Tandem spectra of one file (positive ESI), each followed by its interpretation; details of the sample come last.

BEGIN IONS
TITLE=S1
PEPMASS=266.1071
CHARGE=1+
182.050 100 C6H8N5S+ loss of C5H8O
231.070 7 C11H11N4S+ loss of H2O + NH3
248.097 14 C11H14N5S+ loss of H2O
266.107 76 C11H16N5OS+ precursor
END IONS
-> [M+H]+ of C11H15N5OS, probably CSc1nc(NCC=C(C)CO)c2[nH]cnc2n1. Likely class: Imidazopyrimidines. (p = 0.80). Retention time: 3.8 min.
Candidates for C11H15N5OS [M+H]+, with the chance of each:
CSc1nc(NCC=C(C)CO)c2[nH]cnc2n1 (80%)
not listed (20%)

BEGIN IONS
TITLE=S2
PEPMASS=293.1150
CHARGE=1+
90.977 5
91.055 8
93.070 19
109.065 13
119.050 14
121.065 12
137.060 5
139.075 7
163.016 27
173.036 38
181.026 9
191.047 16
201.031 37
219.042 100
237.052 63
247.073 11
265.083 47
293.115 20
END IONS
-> Precursor loses C2H4 to 265.083, C2H6O to 247.073, C4H8 to 237.052. Formula candidates: C12H22O6P+ 0.61; C17H18NaO3+ 0.10. If right, neutral C12H21O6P, [M+H]+. Assuming C12H22O6P+: peaks explained: 265.083 C10H18O6P+, 247.073 C10H16O5P+, 237.052 C8H14O6P+, 219.042 C8H12O5P+, 191.047 C7H12O4P+, 181.026 C5H10O5P+, 173.036 C7H10O3P+, 163.016 C5H8O4P+, 139.075 C8H11O2+, 137.060 C8H9O2+, 121.065 C8H9O+, 119.050 C8H7O+, 109.065 C7H9O+, 93.070 C7H9+, 91.055 C7H7+. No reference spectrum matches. Retention time: 4.2 min.

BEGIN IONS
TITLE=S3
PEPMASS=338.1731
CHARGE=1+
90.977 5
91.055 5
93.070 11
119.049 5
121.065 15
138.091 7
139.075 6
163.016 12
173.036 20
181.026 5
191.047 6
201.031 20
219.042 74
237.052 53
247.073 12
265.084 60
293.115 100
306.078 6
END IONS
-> Precursor loses C2H7N to 293.115. By mass alone: 138.091 C8H12NO+, 121.065 C8H9O+, 93.070 C7H9+, 91.055 C7H7+. Formula candidates: C14H29NO6P+ 0.34. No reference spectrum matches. Retention time: 4.2 min.

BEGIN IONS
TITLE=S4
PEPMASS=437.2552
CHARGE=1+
91.055 100 C7H7+
108.081 27 C7H10N+
141.066 3
149.023 6 C8H5O3+
189.102 4 C11H13N2O+
217.097 12 C12H13N2O2+
304.202 42 C17H26N3O2+ loss of C8H7NO
305.958 4
306.006 8
306.038 5
330.181 17 C18H24N3O3+ loss of C7H9N
437.249 6
END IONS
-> Likely formula C25H32N4O3 ([M+H]+, ion C25H33N4O3+). (p = 0.81). Retention time: 6.2 min.

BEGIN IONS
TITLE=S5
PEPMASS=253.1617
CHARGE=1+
81.070 3 C6H9+ loss of C9H16OS
93.070 2
95.086 5 C7H11+ loss of C8H14OS
98.984 4
105.070 14 C8H9+ loss of C7H16OS
107.086 4 C8H11+ loss of C7H14OS
109.102 2 C8H13+ loss of C7H12OS
119.086 50 C9H11+ loss of C6H14OS
121.101 6 C9H13+ loss of C6H12OS
123.117 2 C9H15+ loss of C6H10OS
133.101 4 C10H13+ loss of C5H12OS
137.132 3 C10H17+ loss of C5H8OS
147.116 6 C11H15+ loss of C4H10OS
161.132 3 C12H17+ loss of C3H8OS
177.163 2
203.179 12 C15H23+ loss of H2OS
212.147 6
253.162 100 C15H25OS+ precursor
END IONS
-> Ion formula probably C15H25OS+. (p = 0.85). Retention time: 6.3 min.

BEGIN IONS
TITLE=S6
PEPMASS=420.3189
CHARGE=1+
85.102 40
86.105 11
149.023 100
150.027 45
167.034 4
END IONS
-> Likely formula C26H42O4 ([M+H]+, ion C26H43O4+). Likely class: Benzene and substituted derivatives. What was isolated is the M+1 isotope of that ion. (p = 0.86). Retention time: 6.8 min.

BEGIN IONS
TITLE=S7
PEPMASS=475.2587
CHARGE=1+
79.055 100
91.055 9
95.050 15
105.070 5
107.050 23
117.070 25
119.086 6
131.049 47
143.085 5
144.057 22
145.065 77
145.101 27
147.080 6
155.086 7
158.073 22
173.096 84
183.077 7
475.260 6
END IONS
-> Formula candidates: C29H35N2O4+ 0.55. If right, neutral C29H34N2O4, [M+H]+. Assuming C29H35N2O4+: assigned ions: 183.077 C8H11N2O3+, 173.096 C12H13O+, 155.086 C12H11+, 147.080 C10H11O+, 145.101 C11H13+, 145.065 C10H9O+, 143.085 C11H11+, 131.049 C9H7O+, 119.086 C9H11+, 117.070 C9H9+, 107.050 C7H7O+, 105.070 C8H9+, 95.050 C6H7O+, 91.055 C7H7+, 79.055 C6H7+. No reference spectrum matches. Retention time: 6.8 min.

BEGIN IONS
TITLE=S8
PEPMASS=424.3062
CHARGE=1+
85.102 30 C6H13+
87.081 7 C5H11O+
87.900 6
89.060 34
133.086 33
149.023 100 C8H5O3+
167.033 13 C8H7O4+
231.253 6
239.149 17
305.981 13
306.011 17
306.039 6
316.677 7
END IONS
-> Likely formula C24H38O5 ([M+NH4]+, ion C24H42NO5+). (p = 0.71). Retention time: 6.9 min.

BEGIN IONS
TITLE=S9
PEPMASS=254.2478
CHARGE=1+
81.070 36 C6H9+ loss of C10H23NO
83.086 56 C6H11+ loss of C10H21NO
93.070 15 C7H9+ loss of C9H23NO
95.086 30 C7H11+ loss of C9H21NO
97.065 15 C6H9O+ loss of C10H23N
97.102 51 C7H13+ loss of C9H19NO
100.076 19 C5H10NO+ loss of C11H22
109.101 25 C8H13+ loss of C8H19NO
111.117 18 C8H15+ loss of C8H17NO
114.091 20 C6H12NO+ loss of C10H20
121.101 20 C9H13+ loss of C7H19NO
123.117 19 C9H15+ loss of C7H17NO
135.117 24 C10H15+ loss of C6H17NO
149.132 23
163.148 16
219.211 41 C16H27+ loss of H2O + NH3
237.221 37 C16H29O+ loss of NH3
254.248 100 C16H32NO+ precursor
END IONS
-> Likely formula C16H31NO ([M+H]+, ion C16H32NO+). Likely class: Fatty Acyls. (p = 0.73). Retention time: 6.9 min.

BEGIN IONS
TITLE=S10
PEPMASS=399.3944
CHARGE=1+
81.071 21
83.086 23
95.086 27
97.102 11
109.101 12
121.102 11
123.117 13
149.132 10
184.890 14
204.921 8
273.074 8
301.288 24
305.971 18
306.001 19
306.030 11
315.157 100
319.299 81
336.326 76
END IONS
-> By mass alone: 149.132 C11H17+, 123.117 C9H15+, 121.102 C9H13+, 109.101 C8H13+, 97.102 C7H13+, 95.086 C7H11+, 83.086 C6H11+, 81.071 C6H9+. No confident formula. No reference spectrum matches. Retention time: 7.0 min.

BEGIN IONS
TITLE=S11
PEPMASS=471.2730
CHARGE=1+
80.949 3
85.101 2 C6H13+
126.091 2
195.923 2
205.851 2
305.935 3
305.966 5
305.996 5
315.156 16 C17H24NaO4+ loss of C9H16O2
355.827 2
399.215 19
453.261 6 C26H38NaO5+ loss of H2O
471.273 100 C26H40NaO6+ precursor
END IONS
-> Ion formula probably C26H40NaO6+. A better scan would help confirm this. (p = 0.76). Retention time: 7.1 min.
Candidates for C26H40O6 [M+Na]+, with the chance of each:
CC(CCOC(=O)c1ccccc1C(=O)OCCC(C)CC(C)(C)C(=O)O)CC(C)(C)C (in silico) (5%)
CC(C)CC(CC(C)C)OC(=O)c1ccccc1C(=O)OC(CC(C)C)CC(C)C(=O)O (in silico) (5%)
2-(17-carboxyheptadecan-7-yloxycarbonyl)benzoic acid, CCCCCCC(CCCCCCCCCCC(=O)O)OC(=O)c1ccccc1C(=O)O (3%)
not listed (87%)

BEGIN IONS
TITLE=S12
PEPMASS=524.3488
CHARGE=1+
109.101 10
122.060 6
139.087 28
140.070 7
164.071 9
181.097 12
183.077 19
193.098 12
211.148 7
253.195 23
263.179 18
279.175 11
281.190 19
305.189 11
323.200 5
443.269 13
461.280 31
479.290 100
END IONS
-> Precursor loses C2H7N to 479.290. By mass alone: 122.060 C7H8NO+, 109.101 C8H13+. Formula candidates: C31H46N3O4+ 0.31. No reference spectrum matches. Retention time: 7.1 min.

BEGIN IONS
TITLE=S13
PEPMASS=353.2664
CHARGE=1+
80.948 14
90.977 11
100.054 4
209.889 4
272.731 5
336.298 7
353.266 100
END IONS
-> Ion formula probably C19H38NaO4+. May be an in-source fragment. Retention time: 7.1 min.

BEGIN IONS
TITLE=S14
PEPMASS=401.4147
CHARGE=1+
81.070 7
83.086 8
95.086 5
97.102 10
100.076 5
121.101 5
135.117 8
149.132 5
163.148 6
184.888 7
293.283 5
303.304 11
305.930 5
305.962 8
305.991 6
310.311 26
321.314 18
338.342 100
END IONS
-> By mass alone: 163.148 C12H19+, 135.117 C10H15+, 97.102 C7H13+, 83.086 C6H11+, 81.070 C6H9+. No confident formula. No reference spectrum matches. Retention time: 7.2 min.

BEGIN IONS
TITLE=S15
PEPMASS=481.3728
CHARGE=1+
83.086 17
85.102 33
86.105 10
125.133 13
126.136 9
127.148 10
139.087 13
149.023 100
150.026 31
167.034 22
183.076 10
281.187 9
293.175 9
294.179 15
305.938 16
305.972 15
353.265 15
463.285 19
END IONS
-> Ion formula probably C28H50NO5+. What was isolated is the M+1 isotope of that ion. (p = 0.69). Retention time: 7.2 min.

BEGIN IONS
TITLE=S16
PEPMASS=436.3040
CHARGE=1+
85.102 26 C6H13+
127.112 100 C8H15O+
149.023 65 C8H5O3+
150.027 4
167.034 4 C8H7O4+
END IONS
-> Ion formula probably C25H42NO5+. (p = 0.65). Retention time: 7.3 min.

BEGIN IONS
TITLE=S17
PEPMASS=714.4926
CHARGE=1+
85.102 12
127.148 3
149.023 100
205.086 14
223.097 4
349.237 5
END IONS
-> Formula candidates: C42H68NO8+ 0.56; C35H73NO11P+ 0.37. If right, neutral C42H67NO8, [M+H]+. Assuming C42H68NO8+: peaks explained: 349.237 C21H33O4+, 205.086 C12H13O3+, 149.023 C8H5O3+, 85.102 C6H13+. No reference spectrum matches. Retention time: 7.3 min.

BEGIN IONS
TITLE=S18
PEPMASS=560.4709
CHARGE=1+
89.006 16 C3H5OS+
115.021 28 C5H7OS+
143.016 100 C6H7O2S+
154.899 6
309.924 7
322.867 8
329.214 22
347.686 6
355.089 7
END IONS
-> [M+NH4]+ of C32H62O4S; a weak lead is dodecyl 3-(3-oxo-3-tetradecoxypropyl)sulfanylpropanoate, CCCCCCCCCCCCCCOC(=O)CCSCCC(=O)OCCCCCCCCCCCC or something close to it. (p = 0.66). Retention time: 7.4 min.
Candidates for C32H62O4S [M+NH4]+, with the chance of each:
dodecyl 3-(3-oxo-3-tetradecoxypropyl)sulfanylpropanoate, CCCCCCCCCCCCCCOC(=O)CCSCCC(=O)OCCCCCCCCCCCC (66%)
not listed (34%)

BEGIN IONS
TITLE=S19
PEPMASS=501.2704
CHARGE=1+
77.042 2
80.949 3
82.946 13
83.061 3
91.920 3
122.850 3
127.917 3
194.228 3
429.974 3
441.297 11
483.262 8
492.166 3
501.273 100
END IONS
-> Ion formula probably C29H38N2NaO4+. This ion alone may not settle the call. Retention time: 8.0 min.

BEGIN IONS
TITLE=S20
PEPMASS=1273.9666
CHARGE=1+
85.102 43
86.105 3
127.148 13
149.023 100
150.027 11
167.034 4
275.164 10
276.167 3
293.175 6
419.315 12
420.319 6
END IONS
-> By mass alone: 127.148 C9H19+, 85.102 C6H13+. No confident formula. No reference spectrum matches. Retention time: 8.4 min.

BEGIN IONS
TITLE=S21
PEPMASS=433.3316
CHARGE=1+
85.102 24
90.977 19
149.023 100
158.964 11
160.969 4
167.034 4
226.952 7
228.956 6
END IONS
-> Formula candidates: C27H45O4+ 0.75. If right, neutral C27H44O4, [M+H]+. Assuming C27H45O4+: fragments: 167.034 C8H7O4+, 149.023 C8H5O3+, 85.102 C6H13+. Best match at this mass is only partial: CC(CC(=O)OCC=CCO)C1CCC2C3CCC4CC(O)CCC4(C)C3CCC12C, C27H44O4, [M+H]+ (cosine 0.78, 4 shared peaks). Retention time: 8.9 min.

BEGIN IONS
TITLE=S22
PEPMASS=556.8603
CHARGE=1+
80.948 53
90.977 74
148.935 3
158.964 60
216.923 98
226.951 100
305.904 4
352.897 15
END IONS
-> Likely inorganic or metal-containing ion. (p = 0.80). Retention time: 8.9 min.

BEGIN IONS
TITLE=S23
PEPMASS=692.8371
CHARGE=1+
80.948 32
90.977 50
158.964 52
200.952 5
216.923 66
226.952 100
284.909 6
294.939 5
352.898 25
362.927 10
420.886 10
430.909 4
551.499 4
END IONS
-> Likely inorganic or metal-containing ion. (p = 0.80). Retention time: 8.9 min.

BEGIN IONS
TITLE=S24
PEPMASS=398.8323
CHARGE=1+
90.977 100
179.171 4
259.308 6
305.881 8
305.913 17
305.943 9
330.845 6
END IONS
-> Likely inorganic or metal-containing ion. (p = 0.65). Retention time: 9.4 min.

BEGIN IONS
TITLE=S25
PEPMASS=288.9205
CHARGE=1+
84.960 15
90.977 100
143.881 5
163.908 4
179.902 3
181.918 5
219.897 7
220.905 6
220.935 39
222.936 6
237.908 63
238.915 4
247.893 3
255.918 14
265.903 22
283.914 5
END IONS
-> Likely inorganic or metal-containing ion. (p = 0.80). Retention time: 12.0 min.

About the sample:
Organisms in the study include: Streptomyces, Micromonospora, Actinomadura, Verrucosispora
Mass spectrometer: Q Exactive
Method: Q Exactive, C18, positive mode
Medium: medium A1
Time: 7 days
Material: bacterial culture crude extract
Strain: PTE-063
Extract: ethyl acetate
Dataset: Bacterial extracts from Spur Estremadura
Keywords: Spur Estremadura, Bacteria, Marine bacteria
